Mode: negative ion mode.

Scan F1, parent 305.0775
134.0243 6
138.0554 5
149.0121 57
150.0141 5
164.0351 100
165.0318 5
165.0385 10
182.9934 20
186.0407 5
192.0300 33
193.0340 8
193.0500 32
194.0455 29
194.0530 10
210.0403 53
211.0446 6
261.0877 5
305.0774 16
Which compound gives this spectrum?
Tentative formulas, best first: C14H13N2O6- 0.84. If right, neutral C14H14N2O6, [M-H]-. If C14H13N2O6-: fragments: 261.0877 C13H13N2O4-, 210.0403 C9H8NO5-, 194.0455 C9H8NO4-, 193.0500 C10H9O4-, 192.0300 C9H6NO4-, 186.0407 C7H8NO5-, 164.0351 C8H6NO3-, 138.0554 C7H8NO2-, 134.0243 C7H4NO2-. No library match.

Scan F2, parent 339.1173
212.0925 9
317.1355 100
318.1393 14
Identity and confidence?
Tentative composition C19H19N2O2S-. This scan alone may not settle the call. Much of the strong signal is not assigned to this ion.

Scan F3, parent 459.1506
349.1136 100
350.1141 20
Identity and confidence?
Ion C20H27O12-, likely [M-H]- of C20H28O12; structure open. This scan alone may not settle the call.
Assigned peaks: 349.1136 C14H21O10-

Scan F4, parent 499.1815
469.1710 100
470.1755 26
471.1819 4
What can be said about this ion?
Tentative composition C36H23N2O-.
Assigned peaks: 469.1710 C35H21N2- (CH2O lost)

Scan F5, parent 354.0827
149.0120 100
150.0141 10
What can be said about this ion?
Composition C15H16NO9-; not identified further. Another ion of the same compound would help confirm this.

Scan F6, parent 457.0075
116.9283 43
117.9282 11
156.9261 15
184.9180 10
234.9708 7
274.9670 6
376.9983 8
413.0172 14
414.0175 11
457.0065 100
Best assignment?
Reads as inorganic or metal-containing ion. Energy setting: 50.

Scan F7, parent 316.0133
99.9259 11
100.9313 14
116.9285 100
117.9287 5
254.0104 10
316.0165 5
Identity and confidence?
Reads as inorganic or metal-containing ion. Energy setting: 50.

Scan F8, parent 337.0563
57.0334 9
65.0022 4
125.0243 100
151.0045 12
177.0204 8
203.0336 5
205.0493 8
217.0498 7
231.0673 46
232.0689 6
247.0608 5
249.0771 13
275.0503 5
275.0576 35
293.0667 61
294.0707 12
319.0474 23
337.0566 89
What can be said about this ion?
Ion C15H13O9-, likely [M-H]- of C15H14O9; structure open. Energy setting: 50.
Assigned peaks: 337.0566 C15H13O9- precursor; 293.0667 C14H13O7- (CO2 lost); 249.0771 C13H13O5- (C2O4 lost); 247.0608 C13H11O5- (C2H2O4 lost); 231.0673 C13H11O4-; 217.0498 C12H9O4-; 125.0243 C6H5O3-

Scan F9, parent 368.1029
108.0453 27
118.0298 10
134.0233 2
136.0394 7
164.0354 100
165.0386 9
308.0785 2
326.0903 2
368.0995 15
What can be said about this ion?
By mass alone: 108.0453 C6H6NO-. No confident formula. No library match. Energy setting: 50.

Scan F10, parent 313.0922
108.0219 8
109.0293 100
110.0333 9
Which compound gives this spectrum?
Ion C14H17O8-, likely [M-H]- of C14H18O8; structure open. Energy setting: 50.
Assigned peaks: 109.0293 C6H5O2-

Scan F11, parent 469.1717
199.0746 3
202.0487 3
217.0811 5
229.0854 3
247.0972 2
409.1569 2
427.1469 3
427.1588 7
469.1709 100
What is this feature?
Tentative composition C22H29O11-. Energy setting: 50.

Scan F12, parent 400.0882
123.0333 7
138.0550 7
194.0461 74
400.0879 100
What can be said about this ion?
Tentative composition C16H18NO11-. Energy setting: 50.
Assigned peaks: 400.0879 C16H18NO11- precursor; 194.0461 C9H8NO4-

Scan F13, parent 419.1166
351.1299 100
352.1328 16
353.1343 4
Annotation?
Tentative composition C15H24NaO12-. Another ion of the same compound would help confirm this.
Assigned peaks: 351.1299 C14H23O10- (CHNaO2 lost)

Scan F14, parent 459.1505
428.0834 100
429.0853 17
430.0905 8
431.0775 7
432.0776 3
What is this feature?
Tentative composition C20H27O12-. This scan alone may not settle the call. Much of the strong signal is not assigned to this ion.

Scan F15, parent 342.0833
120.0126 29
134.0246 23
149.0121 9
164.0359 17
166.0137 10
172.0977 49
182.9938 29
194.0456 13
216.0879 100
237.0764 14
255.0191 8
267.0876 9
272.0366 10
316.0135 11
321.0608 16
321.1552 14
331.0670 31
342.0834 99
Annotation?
Tentative composition C14H16NO9-. This scan alone may not settle the call.

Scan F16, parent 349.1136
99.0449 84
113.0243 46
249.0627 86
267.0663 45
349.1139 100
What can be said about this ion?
Composition C14H21O10-; not identified further. Energy setting: 50.

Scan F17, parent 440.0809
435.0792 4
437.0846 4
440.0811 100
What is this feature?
Composition C16H19NNaO12-; not identified further. Another ion of the same compound would help confirm this.

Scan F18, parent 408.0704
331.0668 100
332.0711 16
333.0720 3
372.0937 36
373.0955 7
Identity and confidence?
Tentative composition C17H16ClFN5O2S-.
Assigned peaks: 372.0937 C17H15FN5O2S- (HCl lost)
Structure candidates for C17H17ClFN5O2S [M-H]-, most likely first: NCC1CN(c2nc3c(cc2F)c(=O)c2c(=O)[nH]sc2n3C2CC2)CC1Cl 0.12; not listed 0.88

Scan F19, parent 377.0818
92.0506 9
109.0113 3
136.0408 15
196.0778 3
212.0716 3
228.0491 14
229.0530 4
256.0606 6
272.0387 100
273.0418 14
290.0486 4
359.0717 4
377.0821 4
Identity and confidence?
By mass alone: 92.0506 C6H6N-. Tentative formulas, best first: C17H17N2O6S- 0.09. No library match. Energy setting: 50.

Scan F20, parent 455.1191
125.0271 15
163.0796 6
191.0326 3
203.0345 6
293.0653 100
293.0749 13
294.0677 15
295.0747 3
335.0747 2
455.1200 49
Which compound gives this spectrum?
Ion C20H23O12-, likely [M-H]- of C20H24O12; structure open. Energy setting: 50.

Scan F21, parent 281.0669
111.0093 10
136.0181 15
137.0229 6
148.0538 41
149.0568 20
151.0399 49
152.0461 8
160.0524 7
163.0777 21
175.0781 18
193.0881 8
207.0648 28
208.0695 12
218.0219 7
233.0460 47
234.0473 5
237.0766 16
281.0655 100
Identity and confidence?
Tentative composition C13H13O7-. Energy setting: 50.
Assigned peaks: 281.0655 C13H13O7- precursor; 237.0766 C12H13O5- (CO2 lost); 233.0460 C12H9O5- (CH4O2 lost); 218.0219 C11H6O5-•; 160.0524 C10H8O2-•; 151.0399 C8H7O3-; 148.0538 C9H8O2-•; 111.0093 C5H3O3-

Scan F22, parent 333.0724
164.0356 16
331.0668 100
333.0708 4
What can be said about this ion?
Tentative composition C15H13N2O7-. This scan alone may not settle the call. Much of the strong signal is not assigned to this ion.

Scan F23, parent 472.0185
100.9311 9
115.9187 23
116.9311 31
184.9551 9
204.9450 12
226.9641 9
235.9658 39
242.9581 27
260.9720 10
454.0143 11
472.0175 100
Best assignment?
Reads as inorganic or metal-containing ion. Energy setting: 50.

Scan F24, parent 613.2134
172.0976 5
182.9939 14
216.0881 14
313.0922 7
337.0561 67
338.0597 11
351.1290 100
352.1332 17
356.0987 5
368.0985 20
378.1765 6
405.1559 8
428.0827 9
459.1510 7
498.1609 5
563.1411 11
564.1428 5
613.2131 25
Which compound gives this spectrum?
Composition C28H37O15-; not identified further. Likely class: Lignan glycosides. This scan alone may not settle the call.
Assigned peaks: 613.2131 C28H37O15- precursor; 459.1510 C20H27O12-; 405.1559 C21H25O8-; 351.1290 C14H23O10-; 337.0561 C15H13O9-; 313.0922 C14H17O8-

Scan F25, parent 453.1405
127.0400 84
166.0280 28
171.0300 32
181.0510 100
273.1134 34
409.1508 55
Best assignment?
Tentative composition C21H25O11-. Energy setting: 50.
Assigned peaks: 409.1508 C20H25O9- (CO2 lost); 273.1134 C16H17O4-; 181.0510 C9H9O4-; 171.0300 C7H7O5-; 166.0280 C8H6O4-•; 127.0400 C6H7O3-
